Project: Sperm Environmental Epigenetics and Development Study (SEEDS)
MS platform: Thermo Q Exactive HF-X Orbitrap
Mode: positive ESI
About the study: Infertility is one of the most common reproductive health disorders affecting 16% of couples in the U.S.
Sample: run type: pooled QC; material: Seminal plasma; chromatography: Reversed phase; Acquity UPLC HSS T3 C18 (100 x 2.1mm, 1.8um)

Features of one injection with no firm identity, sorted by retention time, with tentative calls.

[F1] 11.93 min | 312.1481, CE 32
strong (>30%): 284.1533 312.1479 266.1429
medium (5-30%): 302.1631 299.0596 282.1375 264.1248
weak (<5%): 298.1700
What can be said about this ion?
Likely calcium adduct ion: CaC14H26NO4+. Confidence 0.62.

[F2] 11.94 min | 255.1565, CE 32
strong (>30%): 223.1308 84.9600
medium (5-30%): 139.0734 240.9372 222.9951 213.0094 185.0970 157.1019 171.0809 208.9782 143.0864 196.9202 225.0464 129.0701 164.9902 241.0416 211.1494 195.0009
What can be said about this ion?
Losses from the precursor: CH4O to 223.1308.

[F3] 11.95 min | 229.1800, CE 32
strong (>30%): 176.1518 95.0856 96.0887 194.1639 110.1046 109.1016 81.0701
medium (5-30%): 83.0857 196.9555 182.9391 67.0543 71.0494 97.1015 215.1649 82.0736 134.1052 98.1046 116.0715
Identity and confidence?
Ion C13H25O3+, likely [M+H]+ of C13H24O3; structure open. The spectrum may be mixed.

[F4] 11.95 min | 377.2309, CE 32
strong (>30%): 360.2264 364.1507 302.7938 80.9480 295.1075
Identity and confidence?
Composition C20H34NaO5+; not identified further. A better scan would help confirm this. Much of the strong signal is not assigned to this ion.

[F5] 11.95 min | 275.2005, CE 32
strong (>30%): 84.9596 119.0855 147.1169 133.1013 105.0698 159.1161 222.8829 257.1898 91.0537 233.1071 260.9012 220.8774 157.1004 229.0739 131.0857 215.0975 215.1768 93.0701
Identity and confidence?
Composition C18H27O2+; not identified further. Confidence 0.98.
Peak formulas, by exact mass: 91.0537 = C7H7+; 93.0701 = C7H9+; 105.0698 = C8H9+; 119.0855 = C9H11+; 131.0857 = C10H11+; 133.1013 = C10H13+; 147.1169 = C11H15+; 157.1004 = C12H13+; 159.1161 = C12H15+; 257.1898 = C18H25O+ (H2O lost)

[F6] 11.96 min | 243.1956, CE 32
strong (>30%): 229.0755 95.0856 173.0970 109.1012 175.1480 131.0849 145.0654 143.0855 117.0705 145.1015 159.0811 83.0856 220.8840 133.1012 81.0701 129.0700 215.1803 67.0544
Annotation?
Tentative composition C14H27O3+. The spectrum may be mixed.

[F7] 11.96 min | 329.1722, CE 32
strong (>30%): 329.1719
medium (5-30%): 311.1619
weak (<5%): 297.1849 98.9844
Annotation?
Tentative composition C18H26NaO4+. Confidence 0.81.
Peak formulas, by exact mass: 311.1619 = C18H24NaO3+ (H2O lost); 329.1719 = precursor

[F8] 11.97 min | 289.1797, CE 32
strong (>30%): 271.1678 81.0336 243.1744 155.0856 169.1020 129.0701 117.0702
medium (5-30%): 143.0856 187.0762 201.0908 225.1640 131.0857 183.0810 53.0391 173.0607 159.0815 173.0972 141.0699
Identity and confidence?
Tentative composition C18H25O3+. Confidence 0.65.
Structure candidates, most likely first: CCCCCC=CC=CC=CC1=C(C=O)C(=O)CC(O)C1 as [M+H]+, p=8%; trichoxide, CCCCCC=CC=CC=CC1=C(CO)C(O)C2OC2C1O as [M+H-H2O]+, p=4%; none of these, p=88%
Peak formulas, by exact mass: 53.0391 = C4H5+; 81.0336 = C5H5O+; 117.0702 = C9H9+; 129.0701 = C10H9+; 131.0857 = C10H11+; 141.0699 = C11H9+; 143.0856 = C11H11+; 155.0856 = C12H11+; 159.0815 = C11H11O+; 169.1020 = C13H13+; 173.0607 = C11H9O2+; 173.0972 = C12H13O+; 187.0762 = C12H11O2+; 201.0908 = C13H13O2+ (C5H12O lost); 225.1640 = C17H21+ (CH2O2 + H2O lost); 243.1744 = C17H23O+ (CH2O2 lost)

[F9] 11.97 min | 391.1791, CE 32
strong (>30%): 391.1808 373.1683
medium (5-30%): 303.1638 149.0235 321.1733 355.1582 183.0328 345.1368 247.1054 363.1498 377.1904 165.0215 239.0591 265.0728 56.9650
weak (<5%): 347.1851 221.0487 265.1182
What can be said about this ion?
Reads as metal adduct ion. Confidence 0.56.

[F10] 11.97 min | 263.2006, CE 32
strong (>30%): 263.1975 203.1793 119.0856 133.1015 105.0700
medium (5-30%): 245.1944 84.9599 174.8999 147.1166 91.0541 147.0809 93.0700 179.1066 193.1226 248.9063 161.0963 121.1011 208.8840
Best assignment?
Losses from the precursor: C2H4O2 to 203.1793. Candidate ion formulas, none certain: C17H27O2+ (score 0.88, explains 77%). Assuming C17H27O2+: fragments: 203.1793 C15H23+, 193.1226 C12H17O2+, 179.1066 C11H15O2+, 161.0963 C11H13O+, 147.1166 C11H15+, 147.0809 C10H11O+, 133.1015 C10H13+, 121.1011 C9H13+, 119.0856 C9H11+, 105.0700 C8H9+, 93.0700 C7H9+, 91.0541 C7H7+. The spectrum may be mixed.

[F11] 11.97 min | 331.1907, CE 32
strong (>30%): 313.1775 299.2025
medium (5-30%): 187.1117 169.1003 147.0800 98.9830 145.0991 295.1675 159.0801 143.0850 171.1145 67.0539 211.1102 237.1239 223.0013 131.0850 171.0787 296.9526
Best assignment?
Composition C20H27O4+; not identified further.

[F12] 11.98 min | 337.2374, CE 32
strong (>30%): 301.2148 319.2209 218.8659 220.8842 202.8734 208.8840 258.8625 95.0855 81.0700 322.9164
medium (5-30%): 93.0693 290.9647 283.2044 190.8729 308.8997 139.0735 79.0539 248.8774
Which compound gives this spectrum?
Tentative composition C20H33O4+. A better scan would help confirm this. Much of the strong signal is not assigned to this ion. The spectrum may be mixed.

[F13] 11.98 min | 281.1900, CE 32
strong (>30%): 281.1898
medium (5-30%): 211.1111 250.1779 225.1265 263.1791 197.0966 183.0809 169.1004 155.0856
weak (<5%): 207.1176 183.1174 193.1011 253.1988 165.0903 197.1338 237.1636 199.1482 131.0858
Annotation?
A weak lead: FA 20:7, C20H26O2, [M+H-H2O]+. Confidence 0.51.
Peak formulas, by exact mass: 131.0858 = C10H11+; 155.0856 = C12H11+; 169.1004 = C13H13+; 183.0809 = C13H11O+ (C7H14 lost); 183.1174 = C14H15+ (C6H10O lost); 193.1011 = C15H13+ (C5H12O lost); 197.0966 = C14H13O+ (C6H12 lost); 199.1482 = C15H19+ (C5H6O lost); 207.1176 = C16H15+ (C4H10O lost); 211.1111 = C15H15O+ (C5H10 lost); 237.1636 = C18H21+ (C2H4O lost); 263.1791 = C20H23+ (H2O lost); 281.1898 = precursor

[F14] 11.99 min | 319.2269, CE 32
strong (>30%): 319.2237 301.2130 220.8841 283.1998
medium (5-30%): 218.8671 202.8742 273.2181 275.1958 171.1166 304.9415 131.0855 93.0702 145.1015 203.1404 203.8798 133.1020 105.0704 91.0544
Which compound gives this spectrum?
By mass alone: 171.1166 C13H15+, 145.1015 C11H13+, 131.0855 C10H11+, 105.0704 C8H9+, 93.0702 C7H9+, 91.0544 C7H7+.

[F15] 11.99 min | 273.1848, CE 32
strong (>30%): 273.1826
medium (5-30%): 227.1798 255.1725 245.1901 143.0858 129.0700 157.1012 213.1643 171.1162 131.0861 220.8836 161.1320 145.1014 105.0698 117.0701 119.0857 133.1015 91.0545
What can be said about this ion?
Losses from the precursor: CO to 245.1901, CH2O2 to 227.1798, C2H4O2 to 213.1643. By mass alone: 161.1320 C12H17+, 157.1012 C12H13+, 145.1014 C11H13+, 143.0858 C11H11+, 133.1015 C10H13+, 131.0861 C10H11+, 129.0700 C10H9+, 119.0857 C9H11+, 117.0701 C9H9+, 105.0698 C8H9+, 91.0545 C7H7+. Commonly read as 91.0545 (benzyl or tropylium), though other structures fit.

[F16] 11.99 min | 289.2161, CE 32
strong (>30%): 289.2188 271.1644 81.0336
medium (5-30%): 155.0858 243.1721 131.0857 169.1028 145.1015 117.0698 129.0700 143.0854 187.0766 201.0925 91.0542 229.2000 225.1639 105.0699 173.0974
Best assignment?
By mass alone: 145.1015 C11H13+, 143.0854 C11H11+, 131.0857 C10H11+, 129.0700 C10H9+, 117.0698 C9H9+, 105.0699 C8H9+, 91.0542 C7H7+, 81.0336 C5H5O+. Commonly read as 91.0542 (benzyl or tropylium), though other structures fit. The spectrum may be mixed.

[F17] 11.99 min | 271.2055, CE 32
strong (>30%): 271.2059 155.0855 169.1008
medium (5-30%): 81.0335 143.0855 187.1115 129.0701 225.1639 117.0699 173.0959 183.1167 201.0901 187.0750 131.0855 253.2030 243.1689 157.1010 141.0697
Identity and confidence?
Composition C19H27O+; not identified further. A better scan would help confirm this. Confidence 0.98. The spectrum may be mixed.
Peak formulas, by exact mass: 81.0335 = C5H5O+; 117.0699 = C9H9+; 129.0701 = C10H9+; 131.0855 = C10H11+; 141.0697 = C11H9+; 143.0855 = C11H11+; 155.0855 = C12H11+; 157.1010 = C12H13+; 169.1008 = C13H13+; 173.0959 = C12H13O+ (C7H14 lost); 183.1167 = C14H15+ (C5H12O lost); 187.1115 = C13H15O+ (C6H12 lost); 225.1639 = C17H21+ (C2H6O lost); 271.2059 = precursor

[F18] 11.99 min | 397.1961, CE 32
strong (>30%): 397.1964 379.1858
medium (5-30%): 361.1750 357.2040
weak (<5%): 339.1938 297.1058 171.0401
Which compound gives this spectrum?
Losses from the precursor: H2O to 379.1858, 2 H2O to 361.1750.

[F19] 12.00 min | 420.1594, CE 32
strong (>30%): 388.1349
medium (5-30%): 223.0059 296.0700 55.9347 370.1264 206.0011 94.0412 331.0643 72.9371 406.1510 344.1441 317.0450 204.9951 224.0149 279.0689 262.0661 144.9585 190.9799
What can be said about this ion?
Likely iron adduct ion: FeC18H35NO4Cl+. Confidence 0.81.

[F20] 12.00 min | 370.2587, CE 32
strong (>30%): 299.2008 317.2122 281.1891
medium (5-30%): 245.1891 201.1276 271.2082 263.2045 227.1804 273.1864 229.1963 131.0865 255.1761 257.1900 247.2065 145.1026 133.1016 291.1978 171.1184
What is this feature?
Likely Prostaglandin E2, CCCCCC(O)C=CC1C(O)CC(=O)C1CC=CCCCC(=O)O or a close isomer (C20H32O5, [M+NH4]+). Class: Fatty Acyls. Confidence 0.82.
Structure candidates for C20H32O5 [M+NH4]+, most likely first: Prostaglandin E2, CCCCCC(O)C=CC1C(O)CC(=O)C1CC=CCCCC(=O)O, p=48%; CCCCCC=CCC1C(=O)CC(O)C1C=CC(O)CCCC(=O)O, p=9%; none of these, p=43%
Peak formulas, by exact mass: 131.0865 = C10H11+; 133.1016 = C10H13+; 201.1276 = C14H17O+; 227.1804 = C17H23+; 247.2065 = C17H27O+; 257.1900 = C18H25O+; 281.1891 = C20H25O+ (H11NO4 lost); 299.2008 = C20H27O2+ (H9NO3 lost); 317.2122 = C20H29O3+ (2 H2O + NH3 lost)

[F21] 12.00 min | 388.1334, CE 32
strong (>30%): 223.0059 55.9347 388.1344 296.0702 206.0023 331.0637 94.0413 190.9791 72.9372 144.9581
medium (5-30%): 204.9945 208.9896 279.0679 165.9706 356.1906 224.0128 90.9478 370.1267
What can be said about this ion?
Likely iron adduct ion: FeC17H31NO3Cl+. Confidence 0.81.

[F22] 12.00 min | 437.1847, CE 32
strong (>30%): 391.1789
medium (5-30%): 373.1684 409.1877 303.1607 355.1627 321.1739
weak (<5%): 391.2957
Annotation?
Losses from the precursor: CH2O2 to 391.1789, CH2O2 + H2O to 373.1684.

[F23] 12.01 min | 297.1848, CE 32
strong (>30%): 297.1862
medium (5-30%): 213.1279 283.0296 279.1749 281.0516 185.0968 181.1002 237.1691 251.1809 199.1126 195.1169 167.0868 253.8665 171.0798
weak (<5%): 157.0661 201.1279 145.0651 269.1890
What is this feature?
Composition C20H25O2+; not identified further.

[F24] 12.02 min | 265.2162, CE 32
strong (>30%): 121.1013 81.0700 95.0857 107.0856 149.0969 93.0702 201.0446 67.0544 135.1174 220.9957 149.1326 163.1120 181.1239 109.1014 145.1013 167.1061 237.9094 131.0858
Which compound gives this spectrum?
Candidate ion formulas, none certain: C17H29O2+ (score 0.83, explains 63%). Assuming C17H29O2+: fragments: 167.1061 C10H15O2+, 163.1120 C11H15O+, 149.1326 C11H17+, 149.0969 C10H13O+, 145.1013 C11H13+, 135.1174 C10H15+, 131.0858 C10H11+, 121.1013 C9H13+, 109.1014 C8H13+, 107.0856 C8H11+, 95.0857 C7H11+, 93.0702 C7H9+, 81.0700 C6H9+, 67.0544 C5H7+.

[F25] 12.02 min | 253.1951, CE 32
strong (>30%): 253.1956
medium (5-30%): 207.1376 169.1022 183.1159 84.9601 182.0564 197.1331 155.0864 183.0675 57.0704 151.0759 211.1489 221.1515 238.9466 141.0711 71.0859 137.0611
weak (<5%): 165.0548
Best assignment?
Composition C19H25+; not identified further. A better scan would help confirm this.
